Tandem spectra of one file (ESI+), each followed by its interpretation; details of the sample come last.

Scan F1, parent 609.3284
strong (>30%): 168.100 [C7H12N4O+•] 291.169 [C16H23N2O3+] 293.185 [C16H25N2O3+] 609.331 [precursor]
medium (5-30%): 133.088 150.093 155.101 177.114 231.156 275.185 292.175 [C13H26NO6+] 301.156 351.262 [C20H35N2O3+] 512.336 568.225 591.361 592.360 607.328
Ion C33H45N4O7+, likely [M+H]+ of C33H44N4O7; structure open. This scan alone may not settle the call. Confidence 0.90. Elutes at 259 s.

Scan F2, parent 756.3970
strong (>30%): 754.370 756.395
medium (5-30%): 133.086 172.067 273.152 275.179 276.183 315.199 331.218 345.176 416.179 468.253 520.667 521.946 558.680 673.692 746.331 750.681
Low-mass fragments fit 133.086 C6H13O3+. Possible markers: 133.086 (polyethylene glycol unit). Elutes at 259 s.

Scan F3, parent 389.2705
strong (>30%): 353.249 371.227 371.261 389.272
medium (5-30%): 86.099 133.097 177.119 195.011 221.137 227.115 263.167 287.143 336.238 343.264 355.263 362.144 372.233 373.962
Losses from the precursor: H2O to 371.261, 2 H2O to 353.249, CH2O2 to 343.264. Low-mass fragments fit 133.097 C5H13N2O2+. Elutes at 258 s.

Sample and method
Organism or sample type: Homo sapiens
MS platform: maXis impact HD
Preparation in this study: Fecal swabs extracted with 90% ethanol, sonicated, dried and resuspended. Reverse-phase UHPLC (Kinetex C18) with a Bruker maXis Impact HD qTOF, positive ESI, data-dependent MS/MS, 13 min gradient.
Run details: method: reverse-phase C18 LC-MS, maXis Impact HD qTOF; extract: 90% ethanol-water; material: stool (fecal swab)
Title: American Gut Phase 1 - Metabolomics
MassIVE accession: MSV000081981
